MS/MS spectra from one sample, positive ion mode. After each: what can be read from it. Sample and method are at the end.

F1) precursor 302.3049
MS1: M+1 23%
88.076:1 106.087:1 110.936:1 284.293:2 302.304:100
C18H40NO2+; most likely C18H39NO2 as [M+H]+. No structure assigned. Elutes at 6.1 min. CE 25.

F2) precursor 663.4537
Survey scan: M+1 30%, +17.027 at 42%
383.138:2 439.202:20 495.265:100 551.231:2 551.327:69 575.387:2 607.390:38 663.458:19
Ion formula C42H64O4P+; adduct and structure open. Elutes at 6.1 min. CE 25.

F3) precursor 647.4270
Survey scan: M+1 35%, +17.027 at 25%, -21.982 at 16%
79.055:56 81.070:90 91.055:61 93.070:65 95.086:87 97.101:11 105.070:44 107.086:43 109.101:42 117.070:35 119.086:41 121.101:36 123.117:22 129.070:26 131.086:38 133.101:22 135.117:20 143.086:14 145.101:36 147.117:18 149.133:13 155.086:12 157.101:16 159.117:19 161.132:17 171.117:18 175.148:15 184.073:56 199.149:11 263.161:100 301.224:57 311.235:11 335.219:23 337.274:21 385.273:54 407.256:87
Low-mass fragments fit 171.117 C13H15+, 161.132 C12H17+, 159.117 C12H15+, 157.101 C12H13+, 155.086 C12H11+, 149.133 C11H17+, 147.117 C11H15+, 145.101 C11H13+, 143.086 C11H11+, 135.117 C10H15+, 133.101 C10H13+, 131.086 C10H11+, 129.070 C10H9+, 123.117 C9H15+, 121.101 C9H13+, 119.086 C9H11+, 117.070 C9H9+, 109.101 C8H13+, 107.086 C8H11+, 105.070 C8H9+, 97.101 C7H13+, 95.086 C7H11+, 93.070 C7H9+, 91.055 C7H7+, 81.070 C6H9+, 79.055 C6H7+. Possible markers: 91.055 (benzyl or tropylium). Tentative formulas, best first: C36H59N2O8+ 0.14. Elutes at 6.0 min. CE 25.

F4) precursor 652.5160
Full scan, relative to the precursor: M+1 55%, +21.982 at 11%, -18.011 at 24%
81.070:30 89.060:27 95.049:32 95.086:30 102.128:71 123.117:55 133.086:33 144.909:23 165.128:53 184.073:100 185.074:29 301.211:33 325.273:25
Low-mass fragments fit 133.086 C6H13O3+, 123.117 C9H15+, 102.128 C6H16N+, 95.086 C7H11+, 95.049 C6H7O+, 89.060 C4H9O2+, 81.070 C6H9+. Possible markers: 133.086 (polyethylene glycol unit), 89.060 (polyethylene glycol unit). Elutes at 6.1 min. CE 25.

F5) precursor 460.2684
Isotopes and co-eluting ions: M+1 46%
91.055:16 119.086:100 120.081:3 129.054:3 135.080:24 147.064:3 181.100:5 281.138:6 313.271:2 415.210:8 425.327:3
Low-mass fragments fit 119.086 C9H11+, 91.055 C7H7+. Possible markers: 91.055 (benzyl or tropylium). Elutes at 6.1 min. CE 25.

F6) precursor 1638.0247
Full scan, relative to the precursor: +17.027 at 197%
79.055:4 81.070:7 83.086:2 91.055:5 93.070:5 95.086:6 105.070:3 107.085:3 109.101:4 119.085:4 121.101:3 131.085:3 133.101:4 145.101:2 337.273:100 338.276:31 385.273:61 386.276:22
Tentative composition C92H151O20P2+. Another ion of the same compound would help confirm this. Elutes at 6.0 min. CE 25.

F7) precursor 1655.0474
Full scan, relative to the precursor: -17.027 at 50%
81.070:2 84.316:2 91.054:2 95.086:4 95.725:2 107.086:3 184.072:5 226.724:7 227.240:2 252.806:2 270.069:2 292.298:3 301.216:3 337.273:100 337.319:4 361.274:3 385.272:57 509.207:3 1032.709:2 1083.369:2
Tentative composition C92H154NO20P2+. Another ion of the same compound would help confirm this. Elutes at 6.0 min. CE 25.

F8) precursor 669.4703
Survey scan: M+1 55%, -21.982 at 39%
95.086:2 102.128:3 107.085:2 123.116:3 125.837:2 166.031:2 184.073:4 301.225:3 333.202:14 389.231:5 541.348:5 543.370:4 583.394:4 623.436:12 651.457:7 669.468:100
Low-mass fragments fit 123.116 C9H15+, 107.085 C8H11+, 102.128 C6H16N+, 95.086 C7H11+. Elutes at 6.2 min. CE 25.

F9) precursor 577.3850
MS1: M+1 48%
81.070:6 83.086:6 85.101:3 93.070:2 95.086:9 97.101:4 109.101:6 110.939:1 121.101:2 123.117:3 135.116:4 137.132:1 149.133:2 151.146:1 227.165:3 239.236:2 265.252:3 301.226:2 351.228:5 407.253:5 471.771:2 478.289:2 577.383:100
Low-mass fragments fit 149.133 C11H17+, 137.132 C10H17+, 135.116 C10H15+, 123.117 C9H15+, 121.101 C9H13+, 109.101 C8H13+, 97.101 C7H13+, 95.086 C7H11+, 93.070 C7H9+, 85.101 C6H13+, 83.086 C6H11+, 81.070 C6H9+. Tentative formulas, best first: C32H53N2O7+ 0.21. Elutes at 6.2 min. CE 25.

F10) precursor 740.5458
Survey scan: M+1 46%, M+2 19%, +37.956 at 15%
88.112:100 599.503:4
Tentative formulas, best first: C45H74NO7+ 0.72. The first would be C45H73NO7 as [M+H]+. Assuming C45H74NO7+: assigned ions: 599.503 C39H67O4+, 88.112 C5H14N+. Elutes at 6.2 min. CE 25.

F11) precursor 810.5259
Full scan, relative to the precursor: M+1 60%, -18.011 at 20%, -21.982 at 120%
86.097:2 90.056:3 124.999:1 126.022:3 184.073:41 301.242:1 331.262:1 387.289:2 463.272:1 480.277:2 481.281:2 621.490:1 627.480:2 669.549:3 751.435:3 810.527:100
Tentative composition C44H77NO10P+. Likely class: Glycerophospholipids. Confidence 0.67. Elutes at 6.2 min. CE 25.
Chance of each structure: CCCCCC=CCC1C(=CC2OC2CCCC(=O)OC(COC(=O)CCCCCCCCCCCCCCC)COP(=O)([O-])OCC[N+](C)(C)C)C(=O)CC1O as [M+H-H2O]+ (0.05) | CCCCCC(=O)C=CC=CCCCCCCCC(=O)OC(COC(=O)CCCCCCCCc1oc(CCC)c(C)c1C)COP(=O)([O-])OCC[N+](C)(C)C as [M+H]+ (0.05) | CCCCCC=CCC1C=CC(=O)C1=CC1OC1CCCC(=O)OC(COC(=O)CCCCCCCCCCCCCCC)COP(=O)(O)OCC[N+](C)(C)C as [M]+ (0.04) | CCCCCCCCCCCCCCCC(=O)OCC(COP(=O)([O-])OCC[N+](C)(C)C)OC(=O)CCCC=CCC1C=CC(=O)C1=CC1OC1CCCCC as [M+H]+ (0.04) | PC(DiMe(9,3)/DiMe(9,3)), CCCc1oc(CCCCCCCCC(=O)OCC(COP(=O)(O)OCC[N+](C)(C)C)OC(=O)CCCCCCCCc2oc(CCC)c(C)c2C)c(C)c1C as [M]+ (0.03) | none of these (0.79)
Assigned peaks: 86.097 = C5H12N+ | 90.056 = C3H8NO2+ | 184.073 = C5H15NO4P+ | 627.480 = C43H63O3+ | 669.549 = C43H73O5+ | 810.527 = C44H77NO10P+ precursor

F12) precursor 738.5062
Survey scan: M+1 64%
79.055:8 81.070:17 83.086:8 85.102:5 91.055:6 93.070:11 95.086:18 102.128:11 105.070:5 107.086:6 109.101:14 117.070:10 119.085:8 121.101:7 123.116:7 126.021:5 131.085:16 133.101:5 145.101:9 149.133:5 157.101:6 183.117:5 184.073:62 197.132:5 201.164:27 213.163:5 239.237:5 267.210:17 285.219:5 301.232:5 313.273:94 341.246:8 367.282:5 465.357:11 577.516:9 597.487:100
Ion formula C41H73NO8P+; adduct and structure open. Likely class: Glycerophospholipids. Confidence 1.00. Elutes at 6.0 min. CE 25.
Assigned peaks: 79.055 = C6H7+ | 81.070 = C6H9+ | 83.086 = C6H11+ | 85.102 = C6H13+ | 91.055 = C7H7+ | 93.070 = C7H9+ | 95.086 = C7H11+ | 102.128 = C6H16N+ | 105.070 = C8H9+ | 107.086 = C8H11+ | 109.101 = C8H13+ | 117.070 = C9H9+ | 119.085 = C9H11+ | 121.101 = C9H13+ | 123.116 = C9H15+ | 131.085 = C10H11+ | 133.101 = C10H13+ | 145.101 = C11H13+ | 149.133 = C11H17+ | 157.101 = C12H13+ | 183.117 = C14H15+ | 184.073 = C5H15NO4P+ | 197.132 = C15H17+ | 201.164 = C15H21+ | 239.237 = C16H31O+ | 267.210 = C20H27+ | 341.246 = C16H38O5P+ | 465.357 = C28H49O5+

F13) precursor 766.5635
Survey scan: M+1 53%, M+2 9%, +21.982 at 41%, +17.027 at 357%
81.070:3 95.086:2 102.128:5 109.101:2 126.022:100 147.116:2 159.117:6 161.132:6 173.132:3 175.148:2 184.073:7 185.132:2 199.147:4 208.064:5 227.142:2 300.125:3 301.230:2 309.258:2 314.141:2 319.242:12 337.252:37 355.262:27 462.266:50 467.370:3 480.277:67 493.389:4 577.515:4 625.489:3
Low-mass fragments fit 161.132 C12H17+, 159.117 C12H15+, 102.128 C6H16N+. Elutes at 6.2 min. CE 25.

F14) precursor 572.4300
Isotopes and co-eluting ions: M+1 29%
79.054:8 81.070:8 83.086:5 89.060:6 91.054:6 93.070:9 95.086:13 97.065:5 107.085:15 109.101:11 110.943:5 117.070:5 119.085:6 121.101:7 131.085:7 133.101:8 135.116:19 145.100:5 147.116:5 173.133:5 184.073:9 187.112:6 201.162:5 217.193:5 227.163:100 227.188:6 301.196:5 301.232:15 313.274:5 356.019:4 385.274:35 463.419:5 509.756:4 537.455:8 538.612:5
Ion formula C35H58NO5+; adduct and structure open. Elutes at 6.2 min. CE 25.

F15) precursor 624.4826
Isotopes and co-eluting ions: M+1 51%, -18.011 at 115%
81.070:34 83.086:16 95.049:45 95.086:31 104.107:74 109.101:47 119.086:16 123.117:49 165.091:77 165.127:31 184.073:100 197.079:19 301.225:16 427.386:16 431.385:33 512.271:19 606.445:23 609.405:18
Low-mass fragments fit 123.117 C9H15+, 119.086 C9H11+, 109.101 C8H13+, 104.107 C5H14NO+, 95.086 C7H11+, 95.049 C6H7O+, 83.086 C6H11+, 81.070 C6H9+. Possible markers: 104.107 (choline). Elutes at 6.0 min. CE 25.

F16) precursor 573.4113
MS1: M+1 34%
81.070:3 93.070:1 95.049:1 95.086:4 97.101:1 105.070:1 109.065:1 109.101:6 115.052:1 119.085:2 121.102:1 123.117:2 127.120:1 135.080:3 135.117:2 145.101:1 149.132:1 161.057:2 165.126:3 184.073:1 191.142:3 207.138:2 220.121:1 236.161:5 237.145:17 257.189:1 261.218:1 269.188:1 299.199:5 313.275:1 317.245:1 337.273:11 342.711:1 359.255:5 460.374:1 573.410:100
Low-mass fragments fit 145.101 C11H13+, 135.117 C10H15+, 123.117 C9H15+, 121.102 C9H13+, 119.085 C9H11+, 109.101 C8H13+, 109.065 C7H9O+, 105.070 C8H9+, 97.101 C7H13+, 95.086 C7H11+, 93.070 C7H9+, 81.070 C6H9+. Elutes at 6.0 min. CE 25.

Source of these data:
MS platform: Thermo Q Exactive Plus Orbitrap
Study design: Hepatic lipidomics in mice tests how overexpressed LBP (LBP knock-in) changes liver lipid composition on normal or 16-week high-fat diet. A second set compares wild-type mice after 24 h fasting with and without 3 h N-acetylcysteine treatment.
Run type: pooled QC
Method: positive mode, reversed phase C18
This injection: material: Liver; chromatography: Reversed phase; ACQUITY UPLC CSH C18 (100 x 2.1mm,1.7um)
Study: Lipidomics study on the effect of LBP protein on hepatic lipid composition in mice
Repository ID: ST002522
